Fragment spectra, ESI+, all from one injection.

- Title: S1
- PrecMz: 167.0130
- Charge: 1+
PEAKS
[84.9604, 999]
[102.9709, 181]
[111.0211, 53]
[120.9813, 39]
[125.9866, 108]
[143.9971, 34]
Probably not a sample metabolite as such: calcium adduct ion, CaC5H7N2O2+. (p = 0.89). Retention time: 68.5 min.

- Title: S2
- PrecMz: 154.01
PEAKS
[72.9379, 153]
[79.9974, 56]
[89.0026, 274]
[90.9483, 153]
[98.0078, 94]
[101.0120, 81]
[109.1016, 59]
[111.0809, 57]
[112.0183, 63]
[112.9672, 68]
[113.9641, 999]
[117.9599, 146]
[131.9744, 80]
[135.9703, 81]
No formula scored well. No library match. Retention time: 68.1 min.

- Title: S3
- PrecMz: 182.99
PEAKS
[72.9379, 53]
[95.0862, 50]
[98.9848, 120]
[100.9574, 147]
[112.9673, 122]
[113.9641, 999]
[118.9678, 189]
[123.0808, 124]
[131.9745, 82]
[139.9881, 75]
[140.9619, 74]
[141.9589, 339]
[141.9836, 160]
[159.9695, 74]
Probably not a sample metabolite as such: iron adduct ion, FeC10H7+. (p = 0.65). Retention time: 67.7 min.

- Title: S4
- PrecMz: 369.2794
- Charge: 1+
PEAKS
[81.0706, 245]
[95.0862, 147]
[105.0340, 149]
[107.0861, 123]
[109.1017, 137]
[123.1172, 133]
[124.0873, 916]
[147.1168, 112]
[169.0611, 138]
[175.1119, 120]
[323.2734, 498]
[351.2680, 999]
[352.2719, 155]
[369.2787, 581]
Low-mass fragments fit 169.0611 C7H9N2O3+, 147.1168 C11H15+, 124.0873 C6H10N3+, 123.1172 C9H15+, 109.1017 C8H13+, 107.0861 C8H11+, 95.0862 C7H11+. No formula scored well. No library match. Retention time: 67.7 min.

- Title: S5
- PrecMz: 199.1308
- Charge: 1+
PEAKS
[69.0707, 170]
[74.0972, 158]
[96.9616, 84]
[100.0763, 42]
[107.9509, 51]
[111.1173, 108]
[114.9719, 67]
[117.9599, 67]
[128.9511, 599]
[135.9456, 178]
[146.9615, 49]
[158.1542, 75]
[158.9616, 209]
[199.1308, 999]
No formula scored well. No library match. Retention time: 68.5 min.

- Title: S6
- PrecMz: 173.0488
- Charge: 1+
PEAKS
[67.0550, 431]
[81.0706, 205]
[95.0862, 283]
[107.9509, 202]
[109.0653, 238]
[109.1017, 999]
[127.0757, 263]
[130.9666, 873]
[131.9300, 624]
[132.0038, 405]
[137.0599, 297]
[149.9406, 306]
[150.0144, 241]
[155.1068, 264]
Low-mass fragments fit 127.0757 C7H11O2+, 109.0653 C7H9O+. No formula scored well. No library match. Retention time: 68.5 min.

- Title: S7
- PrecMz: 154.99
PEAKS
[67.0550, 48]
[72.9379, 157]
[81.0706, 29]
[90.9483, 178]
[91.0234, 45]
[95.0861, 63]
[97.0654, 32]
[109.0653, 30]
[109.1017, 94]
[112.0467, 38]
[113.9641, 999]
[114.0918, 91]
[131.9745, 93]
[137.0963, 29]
Probably not a sample metabolite as such: iron adduct ion, FeC4H7N2O+. (p = 0.96). Retention time: 68.3 min.

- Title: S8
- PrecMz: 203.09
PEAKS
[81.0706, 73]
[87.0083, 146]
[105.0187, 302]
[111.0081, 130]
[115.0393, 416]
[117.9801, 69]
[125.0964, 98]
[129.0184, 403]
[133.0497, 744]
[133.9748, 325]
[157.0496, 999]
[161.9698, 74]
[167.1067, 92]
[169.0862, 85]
Low-mass fragments fit 157.0496 C7H9O4+, 133.0497 C5H9O4+, 129.0184 C5H5O4+, 125.0964 C8H13O+, 115.0393 C5H7O3+, 105.0187 C3H5O4+. No formula scored well. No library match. Retention time: 67.7 min.

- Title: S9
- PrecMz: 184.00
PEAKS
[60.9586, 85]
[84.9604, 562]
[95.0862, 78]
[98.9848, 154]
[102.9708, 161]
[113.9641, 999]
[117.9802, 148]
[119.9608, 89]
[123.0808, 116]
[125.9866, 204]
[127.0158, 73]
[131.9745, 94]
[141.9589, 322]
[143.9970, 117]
Likely inorganic or metal-containing ion. (p = 0.80). Retention time: 68.4 min.

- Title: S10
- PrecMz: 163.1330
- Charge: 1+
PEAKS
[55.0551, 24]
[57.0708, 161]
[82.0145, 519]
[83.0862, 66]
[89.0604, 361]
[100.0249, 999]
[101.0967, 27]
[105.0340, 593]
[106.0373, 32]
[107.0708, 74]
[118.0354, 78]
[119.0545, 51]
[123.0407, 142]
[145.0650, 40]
Low-mass fragments fit 107.0708 C4H11O3+, 89.0604 C4H9O2+. No formula scored well. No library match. Retention time: 68.1 min.

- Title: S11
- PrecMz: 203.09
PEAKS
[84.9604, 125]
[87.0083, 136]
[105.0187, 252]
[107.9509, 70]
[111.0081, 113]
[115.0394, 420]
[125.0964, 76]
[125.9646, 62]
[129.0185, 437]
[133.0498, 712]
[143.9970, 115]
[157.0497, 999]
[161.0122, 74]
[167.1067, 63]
Low-mass fragments fit 157.0497 C7H9O4+, 133.0498 C5H9O4+, 129.0185 C5H5O4+, 125.0964 C8H13O+, 115.0394 C5H7O3+, 105.0187 C3H5O4+. No formula scored well. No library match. Retention time: 68.4 min.

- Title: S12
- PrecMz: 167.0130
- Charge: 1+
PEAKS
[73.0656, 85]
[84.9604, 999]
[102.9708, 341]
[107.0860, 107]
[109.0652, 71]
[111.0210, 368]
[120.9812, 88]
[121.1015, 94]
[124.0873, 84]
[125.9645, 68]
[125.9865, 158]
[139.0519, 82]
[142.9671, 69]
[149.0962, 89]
No formula scored well. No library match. Retention time: 67.8 min.

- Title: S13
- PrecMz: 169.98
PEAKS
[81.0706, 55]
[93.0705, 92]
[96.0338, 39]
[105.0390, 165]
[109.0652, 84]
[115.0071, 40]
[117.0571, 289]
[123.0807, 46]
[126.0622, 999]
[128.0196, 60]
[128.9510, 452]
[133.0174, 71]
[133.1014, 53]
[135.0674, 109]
No formula scored well. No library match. Retention time: 68.3 min.

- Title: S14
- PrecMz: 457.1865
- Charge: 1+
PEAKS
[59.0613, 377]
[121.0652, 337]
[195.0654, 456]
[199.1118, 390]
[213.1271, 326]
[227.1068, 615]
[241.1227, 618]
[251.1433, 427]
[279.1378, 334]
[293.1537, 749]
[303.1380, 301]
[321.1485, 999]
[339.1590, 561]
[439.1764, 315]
Probably not a sample metabolite as such: calcium adduct ion, CaC16H35NO11+. (p = 0.63). Retention time: 67.8 min.

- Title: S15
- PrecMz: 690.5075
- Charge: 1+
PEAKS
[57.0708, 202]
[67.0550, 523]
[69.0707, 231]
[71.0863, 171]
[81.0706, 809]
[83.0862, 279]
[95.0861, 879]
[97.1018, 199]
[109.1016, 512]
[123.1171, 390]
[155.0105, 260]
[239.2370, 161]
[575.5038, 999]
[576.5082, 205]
Low-mass fragments fit 123.1171 C9H15+, 109.1016 C8H13+, 97.1018 C7H13+, 95.0861 C7H11+. No formula scored well. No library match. Retention time: 67.7 min.

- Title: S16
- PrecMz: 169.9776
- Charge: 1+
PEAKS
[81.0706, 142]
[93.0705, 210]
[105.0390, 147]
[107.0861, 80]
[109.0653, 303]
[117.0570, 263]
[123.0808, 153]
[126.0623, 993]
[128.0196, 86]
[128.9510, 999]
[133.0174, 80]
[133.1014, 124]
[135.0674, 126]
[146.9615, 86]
No formula scored well. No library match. Retention time: 67.9 min.

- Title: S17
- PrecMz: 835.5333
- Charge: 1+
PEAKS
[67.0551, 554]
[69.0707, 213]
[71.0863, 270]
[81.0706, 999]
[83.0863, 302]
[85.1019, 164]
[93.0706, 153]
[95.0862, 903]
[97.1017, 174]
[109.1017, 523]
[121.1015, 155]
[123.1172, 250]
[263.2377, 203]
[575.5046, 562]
Low-mass fragments fit 123.1172 C9H15+, 121.1015 C9H13+, 109.1017 C8H13+, 97.1017 C7H13+, 95.0862 C7H11+, 93.0706 C7H9+. No formula scored well. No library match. Retention time: 67.7 min.

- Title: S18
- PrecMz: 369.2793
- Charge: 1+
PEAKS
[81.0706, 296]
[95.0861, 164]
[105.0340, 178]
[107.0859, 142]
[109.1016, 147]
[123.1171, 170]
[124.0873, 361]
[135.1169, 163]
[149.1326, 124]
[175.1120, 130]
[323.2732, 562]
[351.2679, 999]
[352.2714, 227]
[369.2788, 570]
Low-mass fragments fit 149.1326 C11H17+, 135.1169 C10H15+, 124.0873 C6H10N3+, 123.1171 C9H15+, 109.1016 C8H13+, 107.0859 C8H11+, 95.0861 C7H11+. No formula scored well. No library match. Retention time: 68.4 min.

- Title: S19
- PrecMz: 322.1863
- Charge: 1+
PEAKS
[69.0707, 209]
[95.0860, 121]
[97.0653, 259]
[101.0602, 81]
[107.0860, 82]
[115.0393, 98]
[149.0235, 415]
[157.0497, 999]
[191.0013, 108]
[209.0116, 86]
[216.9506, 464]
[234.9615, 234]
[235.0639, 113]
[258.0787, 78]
Low-mass fragments fit 115.0393 C5H7O3+, 107.0860 C8H11+, 101.0602 C5H9O2+, 97.0653 C6H9O+, 95.0860 C7H11+. No formula scored well. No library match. Retention time: 68.3 min.

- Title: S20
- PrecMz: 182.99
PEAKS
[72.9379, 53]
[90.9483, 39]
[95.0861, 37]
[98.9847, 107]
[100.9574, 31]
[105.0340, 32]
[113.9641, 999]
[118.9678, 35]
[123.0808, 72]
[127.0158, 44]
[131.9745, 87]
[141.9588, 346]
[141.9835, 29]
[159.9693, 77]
Probably not a sample metabolite as such: iron adduct ion, FeC10H7+. (p = 0.65). Retention time: 68.4 min.

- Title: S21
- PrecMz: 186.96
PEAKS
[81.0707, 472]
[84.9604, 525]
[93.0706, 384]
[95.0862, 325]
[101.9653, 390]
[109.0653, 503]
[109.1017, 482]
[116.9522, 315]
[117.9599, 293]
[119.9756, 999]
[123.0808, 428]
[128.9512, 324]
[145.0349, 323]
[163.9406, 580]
No formula scored well. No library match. Retention time: 68.1 min.

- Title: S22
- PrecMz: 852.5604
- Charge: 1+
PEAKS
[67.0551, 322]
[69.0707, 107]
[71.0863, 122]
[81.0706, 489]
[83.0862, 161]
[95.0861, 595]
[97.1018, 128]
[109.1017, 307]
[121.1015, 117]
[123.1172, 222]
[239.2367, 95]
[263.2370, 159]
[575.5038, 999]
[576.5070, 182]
Low-mass fragments fit 123.1172 C9H15+, 121.1015 C9H13+, 109.1017 C8H13+, 97.1018 C7H13+, 95.0861 C7H11+. No formula scored well. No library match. Retention time: 67.7 min.

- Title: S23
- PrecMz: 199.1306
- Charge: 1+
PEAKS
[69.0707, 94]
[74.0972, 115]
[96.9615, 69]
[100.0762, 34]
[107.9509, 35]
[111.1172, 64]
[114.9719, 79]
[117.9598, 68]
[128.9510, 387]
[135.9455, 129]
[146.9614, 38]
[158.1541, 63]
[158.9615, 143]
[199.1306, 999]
No formula scored well. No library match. Retention time: 68.2 min.

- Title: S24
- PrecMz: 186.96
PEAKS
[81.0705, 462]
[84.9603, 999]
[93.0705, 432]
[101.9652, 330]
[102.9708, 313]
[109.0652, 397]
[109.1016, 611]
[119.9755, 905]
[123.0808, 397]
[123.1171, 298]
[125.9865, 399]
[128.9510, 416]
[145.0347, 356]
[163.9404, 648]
No formula scored well. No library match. Retention time: 68.4 min.

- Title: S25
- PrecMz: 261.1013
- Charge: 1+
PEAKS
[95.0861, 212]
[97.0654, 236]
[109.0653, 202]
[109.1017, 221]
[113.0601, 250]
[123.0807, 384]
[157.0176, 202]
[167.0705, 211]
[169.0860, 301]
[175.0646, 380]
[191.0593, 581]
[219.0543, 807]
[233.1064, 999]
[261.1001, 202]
Probably not a sample metabolite as such: calcium adduct ion, CaC9H18N4ONa+. (p = 0.57). Retention time: 68.0 min.

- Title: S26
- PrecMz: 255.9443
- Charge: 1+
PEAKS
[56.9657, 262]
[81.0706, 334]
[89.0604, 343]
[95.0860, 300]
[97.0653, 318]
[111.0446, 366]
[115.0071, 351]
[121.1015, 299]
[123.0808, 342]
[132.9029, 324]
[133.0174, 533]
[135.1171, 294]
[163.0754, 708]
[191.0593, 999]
No formula scored well. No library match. Retention time: 68.5 min.

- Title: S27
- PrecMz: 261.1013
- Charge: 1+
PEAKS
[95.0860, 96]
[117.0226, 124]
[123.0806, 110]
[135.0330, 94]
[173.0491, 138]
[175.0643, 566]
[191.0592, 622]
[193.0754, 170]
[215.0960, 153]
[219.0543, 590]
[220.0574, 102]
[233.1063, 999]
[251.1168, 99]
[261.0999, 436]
Probably not a sample metabolite as such: calcium adduct ion, CaC9H18N4ONa+. (p = 0.57). Retention time: 68.4 min.

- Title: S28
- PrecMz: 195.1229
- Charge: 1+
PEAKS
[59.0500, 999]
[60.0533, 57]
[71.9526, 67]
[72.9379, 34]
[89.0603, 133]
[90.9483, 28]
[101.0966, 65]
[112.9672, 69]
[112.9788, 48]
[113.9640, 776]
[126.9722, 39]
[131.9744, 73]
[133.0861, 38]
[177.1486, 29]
Low-mass fragments fit 101.0966 C6H13O+, 89.0603 C4H9O2+. No formula scored well. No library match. Retention time: 68.2 min.

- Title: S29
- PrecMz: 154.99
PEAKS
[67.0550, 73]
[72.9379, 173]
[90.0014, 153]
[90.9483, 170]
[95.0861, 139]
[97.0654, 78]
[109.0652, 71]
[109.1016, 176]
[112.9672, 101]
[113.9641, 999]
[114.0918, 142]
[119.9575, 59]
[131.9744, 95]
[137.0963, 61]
Probably not a sample metabolite as such: iron adduct ion, FeC4H7N2O+. (p = 0.96). Retention time: 67.7 min.

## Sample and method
Source: Aspergillus terreus
MS platform: Q Exactive
Study: FAC-MS A terreus
